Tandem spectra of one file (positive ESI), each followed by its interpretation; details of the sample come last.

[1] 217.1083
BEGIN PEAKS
[80.948 10]
[83.050 7] <C5H7O+>
[89.060 6] <C4H9O2+>
[101.060 7] <C5H9O2+>
[111.044 28] <C6H7O2+>
[128.951 8]
[129.055 14] <C6H9O3+ (loss of C4H8O2)>
[141.959 7]
[155.070 65] <C8H11O3+ (loss of C2H6O2)>
[156.074 5]
[173.081 52] <C8H13O4+ (loss of C2H4O)>
[176.934 5]
[176.972 16]
[192.977 50]
[193.978 6]
[194.944 25]
[194.974 9]
[198.001 9]
[199.097 10] <C10H15O4+ (loss of H2O)>
[215.126 9]
[215.220 5]
[217.106 100] <C10H17O5+ (precursor)>
END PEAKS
C10H17O5+; most likely C10H16O5 as [M+H]+. No structure assigned. (p = 0.71). Retention 45 s.
Structure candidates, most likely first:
- Lactone G (AA-DEG), O=C1CCCCC(=O)OCCOCCO1 as [M+H]+: 0.10
- bis(2-hydroxyethyl) hexanedioate, O=C(CCCCC(=O)OCCO)OCCO as [M+H-H2O]+: 0.05
- not listed: 0.85

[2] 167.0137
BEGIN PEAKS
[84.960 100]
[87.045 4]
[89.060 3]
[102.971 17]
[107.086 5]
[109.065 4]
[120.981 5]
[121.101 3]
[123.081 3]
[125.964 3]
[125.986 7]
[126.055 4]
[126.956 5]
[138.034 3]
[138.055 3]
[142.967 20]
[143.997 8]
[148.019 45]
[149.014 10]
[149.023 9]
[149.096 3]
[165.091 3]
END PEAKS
Likely inorganic or metal-containing ion. This scan alone may not settle the call. (p = 0.78). Retention 46 s.

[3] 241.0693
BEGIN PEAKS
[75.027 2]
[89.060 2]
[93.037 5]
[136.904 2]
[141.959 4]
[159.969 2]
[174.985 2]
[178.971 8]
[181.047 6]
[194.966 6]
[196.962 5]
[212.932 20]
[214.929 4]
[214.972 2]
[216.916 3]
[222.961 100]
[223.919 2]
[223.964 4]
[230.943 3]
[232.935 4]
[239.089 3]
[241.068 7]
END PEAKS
Composition C9H14NaO6+; not identified further. This scan alone may not settle the call. Some main peaks are unassigned, so the spectrum may be mixed. Retention 46 s.

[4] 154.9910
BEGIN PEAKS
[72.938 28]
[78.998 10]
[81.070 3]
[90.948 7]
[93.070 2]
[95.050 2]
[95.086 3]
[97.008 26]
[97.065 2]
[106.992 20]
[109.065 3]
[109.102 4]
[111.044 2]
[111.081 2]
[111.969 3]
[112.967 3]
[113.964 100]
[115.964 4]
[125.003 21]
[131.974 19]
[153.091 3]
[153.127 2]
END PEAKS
Probably not a sample metabolite as such: iron adduct ion, FeC4H7N2O+. (p = 0.90). Retention 47 s.

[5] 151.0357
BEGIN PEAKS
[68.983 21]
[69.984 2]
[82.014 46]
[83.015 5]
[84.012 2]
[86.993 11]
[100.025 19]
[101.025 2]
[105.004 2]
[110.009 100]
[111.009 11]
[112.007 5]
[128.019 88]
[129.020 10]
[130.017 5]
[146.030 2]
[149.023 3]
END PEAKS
Probably not a sample metabolite as such: magnesium adduct ion, MgC5H7N2O2+. This scan alone may not settle the call. (p = 0.77). Retention 48 s.

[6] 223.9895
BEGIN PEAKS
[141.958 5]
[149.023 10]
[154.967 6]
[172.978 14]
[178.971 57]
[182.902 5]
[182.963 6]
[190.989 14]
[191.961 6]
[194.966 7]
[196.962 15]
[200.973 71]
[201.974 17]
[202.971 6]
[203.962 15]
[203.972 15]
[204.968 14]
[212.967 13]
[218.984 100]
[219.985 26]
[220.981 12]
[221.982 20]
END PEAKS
Likely inorganic or metal-containing ion. (p = 0.65). Retention 49 s.

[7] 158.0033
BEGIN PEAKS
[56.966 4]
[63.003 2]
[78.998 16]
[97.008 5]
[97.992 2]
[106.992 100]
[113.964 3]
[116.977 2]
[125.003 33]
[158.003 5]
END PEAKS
Likely inorganic or metal-containing ion. This scan alone may not settle the call. (p = 0.78). Retention 51 s.

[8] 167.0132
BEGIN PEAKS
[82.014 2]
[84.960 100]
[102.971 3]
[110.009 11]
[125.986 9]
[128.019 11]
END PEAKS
Likely inorganic or metal-containing ion. (p = 0.80). Retention 51 s.

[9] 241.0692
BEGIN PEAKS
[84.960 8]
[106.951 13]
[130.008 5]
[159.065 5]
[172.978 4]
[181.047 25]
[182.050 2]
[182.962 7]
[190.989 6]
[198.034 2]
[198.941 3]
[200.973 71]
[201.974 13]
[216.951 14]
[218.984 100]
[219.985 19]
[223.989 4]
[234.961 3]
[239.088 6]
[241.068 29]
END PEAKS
Composition C9H14NaO6+; not identified further. This scan alone may not settle the call. Some main peaks are unassigned, so the spectrum may be mixed. Retention 52 s.

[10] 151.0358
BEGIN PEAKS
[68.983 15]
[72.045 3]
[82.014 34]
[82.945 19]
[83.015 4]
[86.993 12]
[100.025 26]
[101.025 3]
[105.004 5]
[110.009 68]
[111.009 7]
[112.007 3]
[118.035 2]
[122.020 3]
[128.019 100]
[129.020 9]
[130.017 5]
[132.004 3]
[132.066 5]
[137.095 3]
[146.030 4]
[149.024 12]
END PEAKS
Probably not a sample metabolite as such: magnesium adduct ion, MgC5H7N2O2+. (p = 0.79). Retention 54 s.

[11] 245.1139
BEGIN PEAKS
[137.071 1] <C7H9N2O+>
[151.087 1] <C8H11N2O+ (loss of C2H6O4)>
[184.084 1]
[186.100 13]
[187.104 1]
[197.092 1] <C9H13N2O3+ (loss of CH4O2)>
[199.108 1] <C9H15N2O3+ (loss of CH2O2)>
[209.092 3] <C10H13N2O3+ (loss of 2 H2O)>
[226.069 1]
[227.103 1] <C10H15N2O4+ (loss of H2O)>
[230.090 11] <C9H14N2O5+•>
[231.093 1]
[245.113 100] <C10H17N2O5+ (precursor)>
END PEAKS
[M+H]+ of C10H16N2O5, probably Palythine, COC1=C(NCC(=O)O)CC(O)(CO)CC1=N. Likely class: Carboxylic acids and derivatives. (p = 0.78). Retention 58 s.
Structure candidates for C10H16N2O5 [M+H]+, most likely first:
- Palythine, COC1=C(NCC(=O)O)CC(O)(CO)CC1=N: 0.78
- not listed: 0.22

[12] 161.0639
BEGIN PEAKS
[60.045 3]
[61.011 13] <C2H5S+>
[71.050 15] <C4H7O+ (loss of C3H6OS)>
[72.045 2]
[74.061 2]
[84.045 23]
[85.029 2]
[85.065 2]
[86.061 3]
[88.040 7]
[98.061 2]
[99.044 71] <C5H7O2+ (loss of C2H6S)>
[100.048 4]
[101.060 2]
[102.055 36]
[116.071 12]
[130.050 6]
[130.086 3]
[142.086 2]
[144.066 10]
[145.050 2]
[161.063 100] <C7H13O2S+ (precursor)>
END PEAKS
Tentative composition C7H13O2S+. (p = 0.75). Retention 60 s.

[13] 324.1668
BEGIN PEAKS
[56.050 8] <C3H6N+>
[58.066 11] <C3H8N+>
[74.061 17] <C3H8NO+>
[84.045 9] <C4H6NO+>
[85.029 18] <C4H5O2+>
[87.045 11] <C4H7O2+>
[88.040 41] <C3H6NO2+>
[98.060 12] <C5H8NO+>
[116.071 19] <C5H10NO2+>
[118.086 11] <C5H12NO2+>
[130.086 34] <C6H12NO2+>
[144.102 8] <C7H14NO2+>
[146.081 28] <C6H12NO3+>
[160.097 28] <C7H14NO3+>
[163.042 10]
[180.069 49]
[274.128 13] <C12H20NO6+ (loss of CH6O2)>
[292.139 40] <C12H22NO7+ (loss of CH4O)>
[306.154 31] <C13H24NO7+ (loss of H2O)>
[322.165 8]
[322.184 8]
[324.165 100] <C13H26NO8+ (precursor)>
END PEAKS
C13H26NO8+; most likely C13H25NO8 as [M+H]+. No structure assigned. (p = 0.77). Retention 61 s.

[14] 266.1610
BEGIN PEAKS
[57.034 4] <C3H5O+>
[73.029 6] <C3H5O2+>
[75.045 1] <C3H7O2+>
[81.034 1] <C5H5O+>
[84.081 1] <C5H10N+>
[97.029 2] <C5H5O2+>
[101.060 2] <C5H9O2+>
[103.039 8] <C4H7O3+>
[104.108 1] <C5H14NO+>
[111.044 1] <C6H7O2+>
[126.055 3] <C6H8NO2+>
[127.039 2] <C6H7O3+>
[144.066 2] <C6H10NO3+>
[175.060 2]
[177.115 3] <C11H15NO+•>
[230.103 2]
[248.113 3]
[264.122 3]
[264.143 2]
[264.159 8]
[264.179 3]
[266.159 100] <C11H24NO6+ (precursor)>
END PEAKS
Tentative composition C11H24NO6+. (p = 0.80). Retention 61 s.
Structure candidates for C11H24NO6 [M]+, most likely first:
- C[N+](C)(C)CCOC1OC(CO)C(O)C(O)C1O: 0.26
- C[N+](C)(C)CCOCC1OC(O)C(O)C(O)C1O: 0.04
- not listed: 0.70

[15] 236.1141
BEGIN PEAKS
[60.045 7] <C2H6NO+>
[74.061 7] <C3H8NO+>
[84.045 18] <C4H6NO+>
[96.045 6] <C5H6NO+>
[97.029 6] <C5H5O2+>
[98.061 10] <C5H8NO+>
[116.071 6] <C5H10NO2+>
[126.055 58] <C6H8NO2+>
[134.081 7] <C5H12NO3+>
[138.055 100] <C7H8NO2+ (loss of C2H10O4)>
[139.058 8]
[144.066 38] <C6H10NO3+ (loss of C3H8O3)>
[159.065 8] <C7H11O4+ (loss of C2H7NO2)>
[168.066 31] <C8H10NO3+ (loss of CH8O3)>
[175.060 6] <C7H11O5+ (loss of C2H7NO)>
[186.076 35] <C8H12NO4+ (loss of CH6O2)>
[204.087 36] <C8H14NO5+ (loss of CH4O)>
[218.102 6] <C9H16NO5+ (loss of H2O)>
[234.112 11]
[234.149 20]
[234.170 9]
[236.113 13] <C9H18NO6+ (precursor)>
END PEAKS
Likely Methyl 2-acetamido-2-deoxy-glucopyranoside, COC1OC(CO)C(O)C(O)C1NC(C)=O or a close isomer (C9H17NO6, [M+H]+). Likely class: Organooxygen compounds. (p = 0.74). Retention 61 s.

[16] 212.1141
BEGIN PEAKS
[61.029 26] <C2H5O2+>
[70.066 24]
[85.029 90] <C4H5O2+>
[87.045 20] <C4H7O2+>
[91.039 62] <C3H7O3+>
[97.029 61] <C5H5O2+>
[110.060 29]
[111.044 33] <C6H7O2+>
[115.039 36] <C5H7O3+ (loss of C2H11NO3)>
[127.039 54] <C6H7O3+ (loss of CH11NO3)>
[128.951 24]
[136.076 35]
[143.070 17]
[145.050 81] <C6H9O4+ (loss of CH9NO2)>
[152.071 33]
[153.066 22]
[163.060 85] <C6H11O5+ (loss of CH7NO)>
[169.097 19]
[194.081 20]
[210.099 19]
[210.113 75]
[210.149 100]
END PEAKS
Tentative composition C7H18NO6+. This scan alone may not settle the call. (p = 0.86). Retention 62 s.

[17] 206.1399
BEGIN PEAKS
[74.061 26] <C3H8NO+>
[75.045 15] <C3H7O2+>
[83.050 15] <C5H7O+>
[84.045 19] <C4H6NO+>
[98.060 32] <C5H8NO+>
[104.071 15] <C4H10NO2+>
[111.044 31] <C6H7O2+ (loss of C3H13NO2)>
[115.039 24]
[116.071 15] <C5H10NO2+ (loss of C4H10O2)>
[126.055 32] <C6H8NO2+ (loss of C3H12O2)>
[127.058 13]
[128.071 24] <C6H10NO2+ (loss of C3H10O2)>
[138.055 30]
[139.058 21]
[142.086 21] <C7H12NO2+ (loss of C2H8O2)>
[143.070 18] <C7H11O3+ (loss of C2H9NO)>
[144.066 18] <C6H10NO3+ (loss of C3H10O)>
[146.081 13] <C6H12NO3+ (loss of C3H8O)>
[170.081 14]
[174.113 41] <C8H16NO3+ (loss of CH4O)>
[188.092 16]
[206.139 100] <C9H20NO4+ (precursor)>
END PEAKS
C9H20NO4+; most likely C9H19NO4 as [M+H]+. No structure assigned. (p = 0.85). Retention 62 s.

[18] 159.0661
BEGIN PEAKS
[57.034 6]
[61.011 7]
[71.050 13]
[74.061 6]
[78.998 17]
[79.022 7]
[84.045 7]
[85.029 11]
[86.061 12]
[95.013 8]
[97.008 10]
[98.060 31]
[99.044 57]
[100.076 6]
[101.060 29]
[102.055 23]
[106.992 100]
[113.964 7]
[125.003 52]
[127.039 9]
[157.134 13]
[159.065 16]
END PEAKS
Tentative composition C7H11O4+. Some main peaks are unassigned, so the spectrum may be mixed. Retention 62 s.

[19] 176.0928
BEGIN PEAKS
[56.050 6] <C3H6N+>
[60.045 3]
[71.050 3]
[84.045 89] <C4H6NO+ (loss of C3H8O3)>
[85.029 3]
[85.048 3]
[98.060 5] <C5H8NO+ (loss of C2H6O3)>
[102.055 7] <C4H8NO2+ (loss of C3H6O2)>
[104.071 3]
[106.992 8]
[113.060 3]
[116.071 100] <C5H10NO2+ (loss of C2H4O2)>
[117.055 8] <C5H9O3+ (loss of C2H5NO)>
[117.074 4]
[127.039 3]
[144.066 73] <C6H10NO3+ (loss of CH4O)>
[145.069 5]
[149.023 5]
[158.003 5]
[158.081 15] <C7H12NO3+ (loss of H2O)>
[159.065 16] <C7H11O4+ (loss of NH3)>
[176.092 25] <C7H14NO4+ (precursor)>
END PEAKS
[M+H]+ of C7H13NO4; a weak lead is dimethyl 2-aminopentanedioate, COC(=O)CCC(N)C(=O)OC or something close to it. Likely class: Carboxylic acids and derivatives. (p = 0.51). Retention 62 s.
Structure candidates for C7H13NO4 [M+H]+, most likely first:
- dimethyl 2-aminopentanedioate, COC(=O)CCC(N)C(=O)OC: 0.40
- not listed: 0.60

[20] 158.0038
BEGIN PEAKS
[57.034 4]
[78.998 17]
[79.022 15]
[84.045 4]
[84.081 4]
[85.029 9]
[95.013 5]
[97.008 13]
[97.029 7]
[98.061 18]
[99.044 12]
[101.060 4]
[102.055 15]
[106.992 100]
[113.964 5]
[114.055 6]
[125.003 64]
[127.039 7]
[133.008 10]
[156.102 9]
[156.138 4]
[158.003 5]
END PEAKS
Low-mass fragments fit 97.029 C5H5O2+, 85.029 C4H5O2+. No confident formula. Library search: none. Retention 63 s.

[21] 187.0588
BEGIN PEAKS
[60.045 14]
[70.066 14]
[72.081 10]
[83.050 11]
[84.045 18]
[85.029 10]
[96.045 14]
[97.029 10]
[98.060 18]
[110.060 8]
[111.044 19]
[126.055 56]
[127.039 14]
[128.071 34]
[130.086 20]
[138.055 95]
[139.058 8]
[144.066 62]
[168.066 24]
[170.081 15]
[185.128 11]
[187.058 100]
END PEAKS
Low-mass fragments fit 97.029 C5H5O2+, 96.045 C5H6NO+, 85.029 C4H5O2+, 84.045 C4H6NO+, 83.050 C5H7O+. Often a marker: 84.045 (glutamate or glutamine fragment); isomers are possible. No confident formula. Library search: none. Retention 63 s.

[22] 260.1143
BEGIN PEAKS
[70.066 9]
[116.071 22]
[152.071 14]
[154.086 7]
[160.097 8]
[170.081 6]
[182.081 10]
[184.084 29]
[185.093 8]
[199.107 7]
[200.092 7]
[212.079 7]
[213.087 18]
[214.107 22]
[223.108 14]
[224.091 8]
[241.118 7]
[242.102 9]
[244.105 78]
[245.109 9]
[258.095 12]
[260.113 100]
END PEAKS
Tentative composition C11H18NO6+. This scan alone may not settle the call. Retention 64 s.

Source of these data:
Listed for the study as a whole: Synechococcus, environmental samples
Mass spectrometer: Q Exactive HF-X
Preparation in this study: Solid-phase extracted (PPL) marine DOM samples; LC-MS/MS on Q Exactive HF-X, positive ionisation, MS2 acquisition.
Method: positive mode, MS2, Q Exactive HF-X
Dataset: DOM Interlab-LCMS 2021 - lab 18
Keywords: DOM, Interlab LCMS
